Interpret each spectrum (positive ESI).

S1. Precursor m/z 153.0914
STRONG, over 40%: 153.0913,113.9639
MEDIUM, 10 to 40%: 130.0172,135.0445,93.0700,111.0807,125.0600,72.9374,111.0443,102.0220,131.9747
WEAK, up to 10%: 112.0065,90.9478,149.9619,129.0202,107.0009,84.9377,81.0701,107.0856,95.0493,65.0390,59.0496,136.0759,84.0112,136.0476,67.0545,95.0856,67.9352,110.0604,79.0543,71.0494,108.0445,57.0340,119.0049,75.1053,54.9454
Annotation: Ion formula probably C9H13O2+. Retention time: 2.7 min.

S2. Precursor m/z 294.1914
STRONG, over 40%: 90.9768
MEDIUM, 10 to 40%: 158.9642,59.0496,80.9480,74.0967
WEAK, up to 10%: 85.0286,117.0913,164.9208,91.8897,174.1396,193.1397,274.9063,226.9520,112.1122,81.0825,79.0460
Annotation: Reads as inorganic or metal-containing ion. Retention time: 2.7 min.

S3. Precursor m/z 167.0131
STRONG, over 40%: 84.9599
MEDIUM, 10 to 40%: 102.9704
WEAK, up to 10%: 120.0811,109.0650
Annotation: Probably not a sample metabolite as such: calcium adduct ion, CaC5H7N2O2+. Retention time: 2.7 min.

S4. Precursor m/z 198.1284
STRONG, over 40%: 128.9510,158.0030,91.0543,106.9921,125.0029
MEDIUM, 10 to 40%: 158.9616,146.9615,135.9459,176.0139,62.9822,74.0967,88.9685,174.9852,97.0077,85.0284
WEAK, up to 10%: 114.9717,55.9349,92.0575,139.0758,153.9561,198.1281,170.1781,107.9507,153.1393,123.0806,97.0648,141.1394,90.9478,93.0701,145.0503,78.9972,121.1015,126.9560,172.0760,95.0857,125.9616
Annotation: Ion formula probably C14H16N+. Much of the strong signal is not assigned to this ion. Retention time: 2.8 min.

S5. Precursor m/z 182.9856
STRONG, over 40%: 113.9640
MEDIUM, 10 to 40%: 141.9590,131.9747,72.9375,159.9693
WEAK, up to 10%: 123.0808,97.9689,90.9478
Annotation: Reads as inorganic or metal-containing ion. Retention time: 2.8 min.

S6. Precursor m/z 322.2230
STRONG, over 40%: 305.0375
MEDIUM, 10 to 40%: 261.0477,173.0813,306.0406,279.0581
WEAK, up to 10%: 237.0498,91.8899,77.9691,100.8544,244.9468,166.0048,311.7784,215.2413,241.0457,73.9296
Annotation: Ion formula C15H32NO6+; adduct and structure open. A better scan would help confirm this. Much of the strong signal is not assigned to this ion. Retention time: 2.8 min.

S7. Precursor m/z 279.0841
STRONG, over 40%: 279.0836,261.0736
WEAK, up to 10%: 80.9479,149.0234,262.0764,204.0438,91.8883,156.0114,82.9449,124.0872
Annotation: Ion C12H16NaO6+, likely [M+Na]+ of C12H16O6; structure open. Retention time: 2.9 min.
Peaks:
149.0234 C8H5O3+
261.0736 C12H14NaO5+ (H2O lost)
279.0836 C12H16NaO6+ precursor

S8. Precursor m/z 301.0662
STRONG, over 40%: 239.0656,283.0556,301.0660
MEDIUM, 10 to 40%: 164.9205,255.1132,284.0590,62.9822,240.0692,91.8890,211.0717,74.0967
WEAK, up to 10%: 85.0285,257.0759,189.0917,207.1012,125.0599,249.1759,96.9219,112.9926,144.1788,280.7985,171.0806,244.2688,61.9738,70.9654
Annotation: Neutral losses: H2O to 283.0556. Low-mass fragments fit 85.0285 C4H5O2+, 74.0967 C4H12N+. Retention time: 2.9 min.

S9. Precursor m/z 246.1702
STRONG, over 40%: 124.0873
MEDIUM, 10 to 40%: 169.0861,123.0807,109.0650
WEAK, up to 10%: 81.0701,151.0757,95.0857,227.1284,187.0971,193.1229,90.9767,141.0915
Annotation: Ion C12H24NO4+, likely [M+NH4]+ of C12H20O4; structure open. Retention time: 2.9 min.

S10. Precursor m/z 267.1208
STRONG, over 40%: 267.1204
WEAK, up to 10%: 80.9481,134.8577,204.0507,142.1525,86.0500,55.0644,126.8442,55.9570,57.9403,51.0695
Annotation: Ion formula C12H20NaO5+; adduct and structure open. Another ion of the same compound would help confirm this. Retention time: 2.9 min.

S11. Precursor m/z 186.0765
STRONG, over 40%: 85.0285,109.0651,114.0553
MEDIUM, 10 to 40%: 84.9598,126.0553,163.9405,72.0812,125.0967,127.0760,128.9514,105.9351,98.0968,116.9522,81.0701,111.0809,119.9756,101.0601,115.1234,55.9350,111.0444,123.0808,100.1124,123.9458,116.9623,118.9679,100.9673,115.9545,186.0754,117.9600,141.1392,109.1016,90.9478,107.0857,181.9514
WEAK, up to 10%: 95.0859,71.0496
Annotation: Ion formula probably C8H12NO4+. Another ion of the same compound would help confirm this. Retention time: 2.9 min.
Peaks:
71.0496 C4H7O+
72.0812 C4H10N+
81.0701 C6H9+
85.0285 C4H5O2+
95.0859 C7H11+ (CHNO4 lost)
98.0968 C6H12N+ (C2O4 lost)
101.0601 C5H9O2+ (C3H3NO2 lost)
109.0651 C7H9O+ (CH3NO3 lost)
111.0444 C6H7O2+ (C2H5NO2 lost)
111.0809 C7H11O+ (CHNO3 lost)
114.0553 C5H8NO2+ (C3H4O2 lost)
126.0553 C6H8NO2+ (C2H4O2 lost)
127.0760 C7H11O2+ (CHNO2 lost)
186.0754 C8H12NO4+ precursor

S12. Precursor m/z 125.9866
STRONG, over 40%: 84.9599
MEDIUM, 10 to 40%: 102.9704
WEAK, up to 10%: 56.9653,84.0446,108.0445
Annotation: Probably not a sample metabolite as such: calcium adduct ion, CaC3H4NO2+. Retention time: 2.9 min.

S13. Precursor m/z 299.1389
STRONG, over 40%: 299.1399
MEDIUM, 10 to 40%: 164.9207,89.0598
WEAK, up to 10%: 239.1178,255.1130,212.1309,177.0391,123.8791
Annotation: Ion formula probably C17H19N2O3+. A better scan would help confirm this. Retention time: 3.0 min.

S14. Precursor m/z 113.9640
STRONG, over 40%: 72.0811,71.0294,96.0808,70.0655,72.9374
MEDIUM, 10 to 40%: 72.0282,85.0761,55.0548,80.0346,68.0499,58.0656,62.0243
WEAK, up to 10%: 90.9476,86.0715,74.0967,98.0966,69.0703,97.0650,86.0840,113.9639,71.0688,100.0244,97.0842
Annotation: Probably not a sample metabolite as such: iron adduct ion, FeC2H4NO+. A better scan would help confirm this. Retention time: 3.0 min.

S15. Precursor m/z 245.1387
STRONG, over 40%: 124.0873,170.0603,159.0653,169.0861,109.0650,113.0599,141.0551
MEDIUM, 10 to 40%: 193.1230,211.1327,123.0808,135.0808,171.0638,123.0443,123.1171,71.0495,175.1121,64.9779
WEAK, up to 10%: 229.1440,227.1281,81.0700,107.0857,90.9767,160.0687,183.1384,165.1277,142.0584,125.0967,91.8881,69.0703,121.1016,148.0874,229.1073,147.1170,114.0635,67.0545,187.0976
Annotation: Ion C12H21O5+, likely [M+H]+ of C12H20O5; structure open. A better scan would help confirm this. Retention time: 3.0 min.
Peaks:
67.0545 C5H7+
69.0703 C5H9+
71.0495 C4H7O+
81.0700 C6H9+
107.0857 C8H11+
109.0650 C7H9O+
113.0599 C6H9O2+
121.1016 C9H13+
123.0443 C7H7O2+
123.0808 C8H11O+
123.1171 C9H15+
125.0967 C8H13O+
135.0808 C9H11O+
141.0551 C7H9O3+
147.1170 C11H15+ (CH6O5 lost)
159.0653 C7H11O4+ (C5H10O lost)
165.1277 C11H17O+ (CH4O4 lost)
169.0861 C9H13O3+ (C3H8O2 lost)
183.1384 C11H19O2+ (CH2O3 lost)
187.0976 C9H15O4+ (C3H6O lost)
227.1281 C12H19O4+ (H2O lost)
229.1073 C11H17O5+ (CH4 lost)

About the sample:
Species: Homo sapiens
Instrument: Q Exactive
Study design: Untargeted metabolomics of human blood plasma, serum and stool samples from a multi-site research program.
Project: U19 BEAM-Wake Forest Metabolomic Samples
Keywords: Serum, Plasma, Fecal
